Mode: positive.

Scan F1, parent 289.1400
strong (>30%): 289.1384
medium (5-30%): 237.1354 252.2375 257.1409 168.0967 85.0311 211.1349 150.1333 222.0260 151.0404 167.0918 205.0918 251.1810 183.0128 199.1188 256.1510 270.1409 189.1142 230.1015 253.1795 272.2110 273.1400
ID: The ion is C15H22NaO4+. Another ion of the same compound would help confirm this. Much of the strong signal is not assigned to this ion. Retention time: 276 s.

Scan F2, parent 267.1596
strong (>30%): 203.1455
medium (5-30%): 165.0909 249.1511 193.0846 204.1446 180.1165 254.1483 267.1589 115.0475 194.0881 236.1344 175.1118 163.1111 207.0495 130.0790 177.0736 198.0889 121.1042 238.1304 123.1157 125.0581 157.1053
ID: Likely formula C15H22O4 ([M+H]+, ion C15H23O4+). Much of the strong signal is not assigned to this ion. Retention time: 276 s.

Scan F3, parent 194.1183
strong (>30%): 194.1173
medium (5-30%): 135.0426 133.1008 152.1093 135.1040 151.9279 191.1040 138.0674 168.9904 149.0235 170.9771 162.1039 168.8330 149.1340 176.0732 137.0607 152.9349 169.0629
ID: The ion is C11H16NO2+. This scan alone may not settle the call. Retention time: 276 s.

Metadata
Source: Mus musculus
Instrument: maXis
Preparation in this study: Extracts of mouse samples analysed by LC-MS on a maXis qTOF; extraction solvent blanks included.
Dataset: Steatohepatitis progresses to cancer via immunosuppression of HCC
Keywords: HCC, NAFLD, NASH
